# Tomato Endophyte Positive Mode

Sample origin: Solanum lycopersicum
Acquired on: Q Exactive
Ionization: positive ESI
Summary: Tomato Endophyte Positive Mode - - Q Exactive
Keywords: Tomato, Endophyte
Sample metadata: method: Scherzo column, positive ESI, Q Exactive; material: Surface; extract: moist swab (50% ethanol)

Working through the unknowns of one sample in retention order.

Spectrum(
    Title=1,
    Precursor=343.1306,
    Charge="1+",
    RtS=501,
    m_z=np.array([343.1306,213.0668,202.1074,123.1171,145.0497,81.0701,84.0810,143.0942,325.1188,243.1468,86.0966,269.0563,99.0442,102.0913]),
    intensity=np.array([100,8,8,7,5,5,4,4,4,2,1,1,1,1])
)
Candidate ion formulas, none certain: C18H19N2O5+, score 0.34. Fragments with one fitting formula: 123.1171 C9H15+, 86.0966 C5H12N+, 84.0810 C5H10N+, 81.0701 C6H9+.

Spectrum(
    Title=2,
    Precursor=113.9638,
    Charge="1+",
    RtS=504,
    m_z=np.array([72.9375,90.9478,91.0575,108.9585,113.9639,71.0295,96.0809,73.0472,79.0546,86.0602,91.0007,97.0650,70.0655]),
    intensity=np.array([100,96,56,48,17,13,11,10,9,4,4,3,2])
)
Likely iron adduct ion: FeC2H4NO+. Confidence 0.97.

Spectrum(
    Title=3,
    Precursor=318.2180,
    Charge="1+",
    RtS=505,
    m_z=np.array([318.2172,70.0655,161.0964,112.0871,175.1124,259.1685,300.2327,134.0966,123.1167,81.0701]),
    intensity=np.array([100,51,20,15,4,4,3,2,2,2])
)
Candidate ion formulas, none certain: C18H28N3O2+, score 0.74. If right, neutral C18H27N3O2, [M+H]+. If C18H28N3O2+: assigned ions: 175.1124 C12H15O+, 161.0964 C11H13O+, 134.0966 C9H12N+, 112.0871 C5H10N3+, 70.0655 C4H8N+.
